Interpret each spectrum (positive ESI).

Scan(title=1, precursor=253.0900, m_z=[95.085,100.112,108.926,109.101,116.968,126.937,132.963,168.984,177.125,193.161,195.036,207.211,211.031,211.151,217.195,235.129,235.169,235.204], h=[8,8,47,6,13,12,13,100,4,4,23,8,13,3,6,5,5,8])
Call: Fragments with one fitting formula: 109.101 C8H13+, 95.085 C7H11+. Eluted at 23.4 min.

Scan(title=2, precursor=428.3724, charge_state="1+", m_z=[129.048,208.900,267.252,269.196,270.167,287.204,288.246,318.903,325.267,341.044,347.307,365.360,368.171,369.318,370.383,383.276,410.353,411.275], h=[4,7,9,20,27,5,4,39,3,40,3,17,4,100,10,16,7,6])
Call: Best ion formula, uncertain: C25H50NO4+. A better scan would help confirm this. Much of the strong signal is not assigned to this ion. Eluted at 23.4 min.

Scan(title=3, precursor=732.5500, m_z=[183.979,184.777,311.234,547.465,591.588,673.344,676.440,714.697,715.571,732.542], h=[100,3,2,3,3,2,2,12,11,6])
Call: Ranked ion formulas (unconfirmed): C40H79NO8P+ (36% of fragment height). Eluted at 22.9 min.

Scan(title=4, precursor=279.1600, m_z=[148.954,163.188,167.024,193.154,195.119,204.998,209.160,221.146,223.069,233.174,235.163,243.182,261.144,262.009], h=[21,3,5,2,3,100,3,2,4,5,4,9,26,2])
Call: Composition C16H23O4+; not identified further. A better scan would help confirm this. Much of the strong signal is not assigned to this ion. Eluted at 22.9 min.

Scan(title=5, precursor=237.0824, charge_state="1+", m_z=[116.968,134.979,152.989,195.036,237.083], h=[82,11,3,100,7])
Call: Reads as calcium adduct ion (CaC8H21O3S+). Eluted at 22.9 min.

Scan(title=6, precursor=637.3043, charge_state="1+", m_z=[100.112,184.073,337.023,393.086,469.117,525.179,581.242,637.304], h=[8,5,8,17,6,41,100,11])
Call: Losses from the precursor: C4H8 to 581.242. Fragments with one fitting formula: 100.112 C6H14N+. Eluted at 23.6 min.

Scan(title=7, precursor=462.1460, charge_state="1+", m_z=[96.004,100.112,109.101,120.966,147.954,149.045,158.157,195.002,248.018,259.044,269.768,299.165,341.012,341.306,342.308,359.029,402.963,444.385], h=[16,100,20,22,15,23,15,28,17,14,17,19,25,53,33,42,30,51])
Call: Fragments with one fitting formula: 109.101 C8H13+, 100.112 C6H14N+. Eluted at 22.9 min.

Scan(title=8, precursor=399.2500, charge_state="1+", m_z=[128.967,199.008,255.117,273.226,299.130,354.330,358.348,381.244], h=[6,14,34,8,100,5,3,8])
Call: Composition C18H40O7P+; not identified further. A better scan would help confirm this. Much of the strong signal is not assigned to this ion. Eluted at 23.1 min.

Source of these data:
Species: Mus musculus
Acquired on: LTQ Orbitrap Velos
Preparation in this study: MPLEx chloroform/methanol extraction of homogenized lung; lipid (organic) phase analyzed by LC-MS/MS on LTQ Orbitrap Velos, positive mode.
Treatment: mock infection (PBS)
Method: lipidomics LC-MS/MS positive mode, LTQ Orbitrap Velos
Time: 1 days
Material: lung
Study: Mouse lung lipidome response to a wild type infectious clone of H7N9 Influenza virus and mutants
